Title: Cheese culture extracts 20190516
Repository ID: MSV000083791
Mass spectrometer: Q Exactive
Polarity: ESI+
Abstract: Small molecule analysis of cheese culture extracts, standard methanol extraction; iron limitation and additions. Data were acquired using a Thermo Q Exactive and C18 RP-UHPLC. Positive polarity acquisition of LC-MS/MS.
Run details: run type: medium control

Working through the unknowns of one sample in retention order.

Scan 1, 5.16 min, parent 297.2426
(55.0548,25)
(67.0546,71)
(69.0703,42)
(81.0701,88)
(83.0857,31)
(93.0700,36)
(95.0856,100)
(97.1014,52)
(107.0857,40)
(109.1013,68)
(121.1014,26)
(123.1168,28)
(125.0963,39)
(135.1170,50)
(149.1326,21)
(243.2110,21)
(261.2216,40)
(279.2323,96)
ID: Tentatively the lipid FA 18:1;O2 (C18H34O4, [M+H-H2O]+).
Assigned peaks: m/z 55.0548 C4H7+; m/z 67.0546 C5H7+; m/z 69.0703 C5H9+; m/z 81.0701 C6H9+; m/z 83.0857 C6H11+; m/z 93.0700 C7H9+; m/z 95.0856 C7H11+; m/z 97.1014 C7H13+; m/z 107.0857 C8H11+; m/z 109.1013 C8H13+; m/z 121.1014 C9H13+; m/z 123.1168 C9H15+; m/z 125.0963 C8H13O+; m/z 135.1170 C10H15+; m/z 149.1326 C11H17+; m/z 243.2110 C18H27+ (3 H2O lost); m/z 261.2216 C18H29O+ (2 H2O lost); m/z 279.2323 C18H31O2+ (H2O lost)

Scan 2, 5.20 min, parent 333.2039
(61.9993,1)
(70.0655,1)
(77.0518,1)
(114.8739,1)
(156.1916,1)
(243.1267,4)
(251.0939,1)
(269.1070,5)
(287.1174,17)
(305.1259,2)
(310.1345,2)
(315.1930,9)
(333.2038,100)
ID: The ion is C18H30NaO4+. Another ion of the same compound would help confirm this.

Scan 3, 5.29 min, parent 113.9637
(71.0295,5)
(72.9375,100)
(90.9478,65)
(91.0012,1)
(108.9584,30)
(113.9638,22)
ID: Reads as iron adduct ion (FeC2H4NO+).

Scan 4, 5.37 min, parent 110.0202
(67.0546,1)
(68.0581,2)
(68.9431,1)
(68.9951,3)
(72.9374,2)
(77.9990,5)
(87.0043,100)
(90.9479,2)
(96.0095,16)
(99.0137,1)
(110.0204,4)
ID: Reads as magnesium adduct ion (MgC2H4N3O+).

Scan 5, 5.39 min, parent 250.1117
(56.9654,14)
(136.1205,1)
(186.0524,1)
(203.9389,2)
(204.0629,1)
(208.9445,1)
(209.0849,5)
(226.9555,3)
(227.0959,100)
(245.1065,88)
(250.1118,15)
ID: Reads as calcium adduct ion (CaC12H20NO2+).

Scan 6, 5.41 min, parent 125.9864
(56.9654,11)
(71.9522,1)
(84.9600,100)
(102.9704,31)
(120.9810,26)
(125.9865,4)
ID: Reads as calcium adduct ion (CaC3H4NO2+).

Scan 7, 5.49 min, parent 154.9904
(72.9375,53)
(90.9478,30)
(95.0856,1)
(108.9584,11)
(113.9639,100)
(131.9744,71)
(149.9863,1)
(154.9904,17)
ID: Reads as inorganic or metal-containing ion.

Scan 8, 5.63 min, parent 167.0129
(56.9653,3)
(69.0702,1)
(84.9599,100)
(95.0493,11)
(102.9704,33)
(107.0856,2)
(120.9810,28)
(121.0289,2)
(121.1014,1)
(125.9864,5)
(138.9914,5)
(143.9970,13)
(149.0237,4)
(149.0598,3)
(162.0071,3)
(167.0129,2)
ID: Reads as inorganic or metal-containing ion.

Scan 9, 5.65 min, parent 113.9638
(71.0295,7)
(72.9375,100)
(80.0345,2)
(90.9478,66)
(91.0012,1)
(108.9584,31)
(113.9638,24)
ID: Reads as iron adduct ion (FeC2H4NO+).

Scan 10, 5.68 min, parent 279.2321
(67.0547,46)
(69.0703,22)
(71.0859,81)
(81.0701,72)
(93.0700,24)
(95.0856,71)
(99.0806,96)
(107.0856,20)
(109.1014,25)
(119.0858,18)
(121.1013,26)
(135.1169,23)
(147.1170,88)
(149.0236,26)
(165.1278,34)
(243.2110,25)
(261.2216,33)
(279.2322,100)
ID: The ion is C18H31O2+. Class: Fatty Acyls.
Assigned peaks: m/z 67.0547 C5H7+; m/z 69.0703 C5H9+; m/z 71.0859 C5H11+; m/z 81.0701 C6H9+; m/z 93.0700 C7H9+; m/z 95.0856 C7H11+; m/z 99.0806 C6H11O+; m/z 107.0856 C8H11+; m/z 109.1014 C8H13+; m/z 119.0858 C9H11+; m/z 121.1013 C9H13+; m/z 135.1169 C10H15+; m/z 147.1170 C11H15+; m/z 165.1278 C11H17O+; m/z 243.2110 C18H27+ (2 H2O lost); m/z 261.2216 C18H29O+ (H2O lost); m/z 279.2322 C18H31O2+ precursor

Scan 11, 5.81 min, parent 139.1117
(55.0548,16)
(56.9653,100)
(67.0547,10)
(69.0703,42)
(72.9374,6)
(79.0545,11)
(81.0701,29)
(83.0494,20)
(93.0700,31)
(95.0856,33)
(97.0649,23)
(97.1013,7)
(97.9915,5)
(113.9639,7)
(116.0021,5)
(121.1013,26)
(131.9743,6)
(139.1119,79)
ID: The ion is C9H15O+.
Assigned peaks: m/z 55.0548 C4H7+ (C5H8O lost); m/z 67.0547 C5H7+ (C4H8O lost); m/z 69.0703 C5H9+ (C4H6O lost); m/z 79.0545 C6H7+ (C3H8O lost); m/z 81.0701 C6H9+ (C3H6O lost); m/z 83.0494 C5H7O+ (C4H8 lost); m/z 93.0700 C7H9+ (C2H6O lost); m/z 95.0856 C7H11+ (C2H4O lost); m/z 97.0649 C6H9O+ (C3H6 lost); m/z 97.1013 C7H13+ (C2H2O lost); m/z 121.1013 C9H13+ (H2O lost); m/z 139.1119 C9H15O+ precursor
Ranked candidates: Trans,cis-2,6-Nonadienal, CCC=CCCC=CC=O as [M+H]+ 8%; 4-Hydroxynonenal, CCCCCC(O)C=CC=O as [M+H-H2O]+ 5%; 2-prop-2-enylcyclohexan-1-one, C=CCC1CCCCC1=O as [M+H]+ 3%; something else 84%

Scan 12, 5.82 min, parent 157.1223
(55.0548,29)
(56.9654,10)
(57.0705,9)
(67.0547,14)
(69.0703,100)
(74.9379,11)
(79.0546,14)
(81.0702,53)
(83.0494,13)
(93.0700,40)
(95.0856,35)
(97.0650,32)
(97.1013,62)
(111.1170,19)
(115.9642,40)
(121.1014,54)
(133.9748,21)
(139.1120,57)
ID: Tentatively Delta-nonalactone, CCCCC1CCCC(=O)O1 or a related isomer (C9H16O2, [M+H]+). Class: Lactones.
Assigned peaks: m/z 55.0548 C4H7+; m/z 57.0705 C4H9+; m/z 67.0547 C5H7+ (C4H10O2 lost); m/z 69.0703 C5H9+ (C4H8O2 lost); m/z 79.0546 C6H7+ (C3H10O2 lost); m/z 81.0702 C6H9+ (C3H8O2 lost); m/z 83.0494 C5H7O+ (C4H10O lost); m/z 93.0700 C7H9+ (C2H8O2 lost); m/z 95.0856 C7H11+ (C2H6O2 lost); m/z 97.0650 C6H9O+ (C3H8O lost); m/z 97.1013 C7H13+ (C2H4O2 lost); m/z 111.1170 C8H15+ (CH2O2 lost); m/z 121.1014 C9H13+ (2 H2O lost); m/z 139.1120 C9H15O+ (H2O lost)
Ranked candidates for C9H16O2 [M+H]+: Delta-nonalactone, CCCCC1CCCC(=O)O1 28%; -Nonanolactone, CCCCCC1CCC(=O)O1 14%; 3-Methyl-4-octanolide, CCCCC1OC(=O)CC1C 5%; 4-Hydroxynonenal, CCCCCC(O)C=CC=O 3%; something else 50%

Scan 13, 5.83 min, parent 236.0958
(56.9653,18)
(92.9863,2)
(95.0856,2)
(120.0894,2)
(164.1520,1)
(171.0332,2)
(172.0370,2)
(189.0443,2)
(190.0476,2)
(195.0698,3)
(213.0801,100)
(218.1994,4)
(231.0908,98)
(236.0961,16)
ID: Reads as calcium adduct ion (CaC11H18NO2+).

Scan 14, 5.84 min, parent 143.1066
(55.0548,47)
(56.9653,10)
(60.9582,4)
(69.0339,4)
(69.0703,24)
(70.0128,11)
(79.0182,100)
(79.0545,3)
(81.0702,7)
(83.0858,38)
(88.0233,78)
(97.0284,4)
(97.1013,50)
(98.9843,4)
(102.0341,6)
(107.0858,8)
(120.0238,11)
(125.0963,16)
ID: Ion C8H15O2+, likely [M+H]+ of C8H14O2; structure open. Much of the strong signal is not assigned to this ion.

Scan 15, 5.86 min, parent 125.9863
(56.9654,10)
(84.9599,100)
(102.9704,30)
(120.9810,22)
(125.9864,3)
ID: Reads as calcium adduct ion (CaC3H4NO2+).

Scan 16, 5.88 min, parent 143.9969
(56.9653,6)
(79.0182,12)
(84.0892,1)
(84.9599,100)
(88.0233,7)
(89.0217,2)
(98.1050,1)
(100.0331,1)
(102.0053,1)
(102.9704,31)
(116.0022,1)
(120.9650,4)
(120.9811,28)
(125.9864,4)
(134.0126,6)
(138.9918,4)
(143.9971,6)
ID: Reads as calcium adduct ion (CaC3H6NO3+).

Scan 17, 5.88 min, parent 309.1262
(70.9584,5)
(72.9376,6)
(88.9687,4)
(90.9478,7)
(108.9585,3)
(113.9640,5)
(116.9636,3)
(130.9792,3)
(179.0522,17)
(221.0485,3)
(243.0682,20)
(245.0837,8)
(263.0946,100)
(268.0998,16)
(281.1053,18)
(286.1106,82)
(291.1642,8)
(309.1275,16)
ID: Reads as iron adduct ion (FeC14H25N2O2+).

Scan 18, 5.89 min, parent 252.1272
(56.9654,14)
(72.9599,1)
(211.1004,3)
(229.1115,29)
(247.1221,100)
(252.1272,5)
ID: Reads as calcium adduct ion (CaC12H22NO2+).

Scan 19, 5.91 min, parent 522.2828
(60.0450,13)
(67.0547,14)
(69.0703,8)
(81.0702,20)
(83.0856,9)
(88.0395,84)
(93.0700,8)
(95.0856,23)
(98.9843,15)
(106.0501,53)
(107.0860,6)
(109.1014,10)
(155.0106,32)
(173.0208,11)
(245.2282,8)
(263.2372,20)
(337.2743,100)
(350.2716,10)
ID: Tentatively the lipid LPS 18:2 (C24H44NO9P, [M+H]+).
Assigned peaks: m/z 60.0450 C2H6NO+; m/z 67.0547 C5H7+; m/z 69.0703 C5H9+; m/z 81.0702 C6H9+; m/z 83.0856 C6H11+; m/z 88.0395 C3H6NO2+; m/z 93.0700 C7H9+; m/z 95.0856 C7H11+; m/z 98.9843 H4O4P+; m/z 106.0501 C3H8NO3+; m/z 107.0860 C8H11+; m/z 109.1014 C8H13+; m/z 155.0106 C3H8O5P+; m/z 173.0208 C3H10O6P+; m/z 263.2372 C18H31O+; m/z 337.2743 C21H37O3+

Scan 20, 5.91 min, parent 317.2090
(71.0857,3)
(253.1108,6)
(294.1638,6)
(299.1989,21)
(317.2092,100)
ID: Ion formula probably C18H30NaO3+.
Assigned peaks: m/z 71.0857 C5H11+; m/z 299.1989 C18H28NaO2+ (H2O lost); m/z 317.2092 C18H30NaO3+ precursor

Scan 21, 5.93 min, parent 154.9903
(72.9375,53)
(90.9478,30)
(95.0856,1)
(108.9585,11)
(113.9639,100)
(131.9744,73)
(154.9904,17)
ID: Reads as inorganic or metal-containing ion.

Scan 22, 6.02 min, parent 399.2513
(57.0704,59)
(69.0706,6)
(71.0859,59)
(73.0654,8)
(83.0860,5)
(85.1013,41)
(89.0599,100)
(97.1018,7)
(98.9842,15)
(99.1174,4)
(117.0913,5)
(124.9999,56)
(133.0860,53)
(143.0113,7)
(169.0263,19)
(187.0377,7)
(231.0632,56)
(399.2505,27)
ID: Tentatively 2-[2-(2-dodecoxyethoxy)ethoxy]ethyl dihydrogen phosphate, CCCCCCCCCCCCOCCOCCOCCOP(=O)(O)O or a related isomer (C18H39O7P, [M+H]+). Class: Organic phosphoric acids and derivatives.
Assigned peaks: m/z 57.0704 C4H9+; m/z 69.0706 C5H9+; m/z 71.0859 C5H11+; m/z 73.0654 C4H9O+; m/z 83.0860 C6H11+; m/z 85.1013 C6H13+; m/z 89.0599 C4H9O2+; m/z 97.1018 C7H13+; m/z 98.9842 H4O4P+; m/z 99.1174 C7H15+; m/z 117.0913 C6H13O2+; m/z 124.9999 C2H6O4P+; m/z 133.0860 C6H13O3+; m/z 143.0113 C2H8O5P+; m/z 169.0263 C4H10O5P+; m/z 187.0377 C4H12O6P+; m/z 231.0632 C6H16O7P+; m/z 399.2505 C18H40O7P+ precursor
Ranked candidates for C18H39O7P [M+H]+: 2-[2-(2-dodecoxyethoxy)ethoxy]ethyl dihydrogen phosphate, CCCCCCCCCCCCOCCOCCOCCOP(=O)(O)O 39%; something else 61%

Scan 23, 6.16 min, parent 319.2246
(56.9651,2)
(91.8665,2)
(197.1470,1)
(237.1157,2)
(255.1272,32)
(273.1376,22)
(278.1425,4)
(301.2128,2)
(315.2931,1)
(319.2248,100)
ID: The ion is C18H32NaO3+. Another ion of the same compound would help confirm this.

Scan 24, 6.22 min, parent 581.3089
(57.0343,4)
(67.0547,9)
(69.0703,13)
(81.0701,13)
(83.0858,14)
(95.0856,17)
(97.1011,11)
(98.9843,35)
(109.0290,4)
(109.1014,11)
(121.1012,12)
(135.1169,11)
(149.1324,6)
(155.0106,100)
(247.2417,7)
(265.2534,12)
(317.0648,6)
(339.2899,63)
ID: Tentatively the lipid LPI 18:1 (C27H51O12P, [M+H-H2O]+).
Assigned peaks: m/z 57.0343 C3H5O+; m/z 67.0547 C5H7+; m/z 69.0703 C5H9+; m/z 81.0701 C6H9+; m/z 83.0858 C6H11+; m/z 95.0856 C7H11+; m/z 97.1011 C7H13+; m/z 98.9843 H4O4P+; m/z 109.0290 C6H5O2+; m/z 109.1014 C8H13+; m/z 121.1012 C9H13+; m/z 135.1169 C10H15+; m/z 149.1324 C11H17+; m/z 155.0106 C3H8O5P+; m/z 247.2417 C18H31+; m/z 265.2534 C18H33O+; m/z 317.0648 C9H18O10P+; m/z 339.2899 C21H39O3+

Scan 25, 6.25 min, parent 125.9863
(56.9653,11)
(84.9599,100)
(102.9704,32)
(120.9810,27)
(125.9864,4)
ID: Reads as calcium adduct ion (CaC3H4NO2+).
